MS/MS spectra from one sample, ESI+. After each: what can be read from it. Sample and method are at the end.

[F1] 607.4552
165.088;11|280.235;18|293.207;23 "C16H30NaO3+"|337.235;322 "C18H34NaO4+"|338.238;80|355.232;37|356.230;16|605.416;34|607.454;999 "precursor"
Annotation?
Best ion formula, uncertain: C34H64NaO7+. Elutes at 459 s.

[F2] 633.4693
317.178;28|319.223;95 "C18H32NaO3+"|335.190;57|337.234;999 "C18H34NaO4+"|338.238;210|339.242;30|355.237;32|631.457;27|633.469;261 "precursor"
What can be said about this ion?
Likely formula C36H66O7 ([M+Na]+, ion C36H66NaO7+). Estimated probability 0.71. Elutes at 481 s.
Structure candidates for C36H66O7 [M+Na]+, most likely first: 0.06 CCCCCC=CCC(O)C(O)CCCCCCCC(=O)OC(CCCCCCCC(=O)O)C(O)CC=CCCCCC (in silico); 0.03 CCCCCC=CCC(O)C(O)CCCCCCCC(=O)OC(CC=CCCCCC)C(O)CCCCCCCC(=O)O (in silico); 0.03 CCCCCCC(O)CC=CCCCCCCC(O)C(=O)OC(CCCCCCC=CCC(O)CCCCCC)C(=O)O (in silico); 0.88 not listed

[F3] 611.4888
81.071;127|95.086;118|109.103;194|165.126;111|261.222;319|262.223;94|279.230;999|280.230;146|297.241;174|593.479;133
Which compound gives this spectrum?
Best ion formula, uncertain: C36H67O7+. Another ion of the same compound would help confirm this. Elutes at 482 s.

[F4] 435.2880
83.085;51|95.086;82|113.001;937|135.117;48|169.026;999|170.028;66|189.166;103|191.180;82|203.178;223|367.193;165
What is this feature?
Small ions: 95.086 C7H11+, 83.085 C6H11+. Elutes at 493 s.

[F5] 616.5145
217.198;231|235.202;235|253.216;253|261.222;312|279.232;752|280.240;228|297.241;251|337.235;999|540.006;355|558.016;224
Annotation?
Best ion formula, uncertain: C35H70NO7+. Elutes at 506 s.

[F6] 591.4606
293.210;128 "C16H30NaO3+"|294.212;23|321.240;107 "C18H34NaO3+"|322.244;23|589.431;6|591.460;999 "precursor"
What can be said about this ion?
Best ion formula, uncertain: C34H64NaO6+. This scan alone may not settle the call. Estimated probability 0.68. Elutes at 509 s.

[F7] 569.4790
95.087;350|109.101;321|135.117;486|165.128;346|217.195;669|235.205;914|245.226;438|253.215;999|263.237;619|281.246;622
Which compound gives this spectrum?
Tentative formulas, best first: C34H65O6+ 0.52. If right, neutral C34H64O6, [M+H]+. If C34H65O6+: fragments: 281.246 C18H33O2+, 263.237 C18H31O+, 253.215 C16H29O2+, 245.226 C18H29+, 235.205 C16H27O+, 217.195 C16H25+, 165.128 C11H17O+, 135.117 C10H15+, 109.101 C8H13+. Elutes at 510 s.

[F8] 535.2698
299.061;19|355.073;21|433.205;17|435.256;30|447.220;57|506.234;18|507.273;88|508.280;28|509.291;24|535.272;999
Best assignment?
Reads as siloxane background ion. This scan alone may not settle the call. Estimated probability 0.93. Elutes at 522 s.

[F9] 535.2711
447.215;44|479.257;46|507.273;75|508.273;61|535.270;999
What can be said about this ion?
Reads as siloxane background ion. This scan alone may not settle the call. Estimated probability 0.93. Elutes at 528 s.

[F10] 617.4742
319.224;999 "C18H32NaO3+"|320.228;250|321.239;662 "C18H34NaO3+"|322.242;143|475.991;86|477.991;92|540.005;238|558.021;98|614.444;46|617.474;351 "precursor"
Identity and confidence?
Likely formula C36H66O6 ([M+Na]+, ion C36H66NaO6+). This scan alone may not settle the call. Estimated probability 0.72. Elutes at 531 s.

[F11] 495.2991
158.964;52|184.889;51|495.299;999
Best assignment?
Best ion formula, uncertain: C33H39N2O2+. This scan alone may not settle the call. Elutes at 571 s.

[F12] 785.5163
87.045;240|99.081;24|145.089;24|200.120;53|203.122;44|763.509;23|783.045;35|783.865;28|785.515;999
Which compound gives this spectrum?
Small ions: 99.081 C6H11O+, 87.045 C4H7O2+. Elutes at 610 s.

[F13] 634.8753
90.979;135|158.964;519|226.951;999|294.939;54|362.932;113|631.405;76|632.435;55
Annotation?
Reads as inorganic or metal-containing ion. Estimated probability 0.80. Elutes at 684 s.

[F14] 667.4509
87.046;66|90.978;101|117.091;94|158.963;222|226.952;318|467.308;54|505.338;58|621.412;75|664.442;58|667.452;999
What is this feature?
Mass differences fit C2H6O to 621.412. Small ions: 117.091 C6H13O2+. Elutes at 690 s.

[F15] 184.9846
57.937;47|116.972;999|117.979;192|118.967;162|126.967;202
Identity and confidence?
Reads as inorganic or metal-containing ion. Estimated probability 0.80. Elutes at 692 s.

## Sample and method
Organism: Mus musculus
MS platform: maXis
Preparation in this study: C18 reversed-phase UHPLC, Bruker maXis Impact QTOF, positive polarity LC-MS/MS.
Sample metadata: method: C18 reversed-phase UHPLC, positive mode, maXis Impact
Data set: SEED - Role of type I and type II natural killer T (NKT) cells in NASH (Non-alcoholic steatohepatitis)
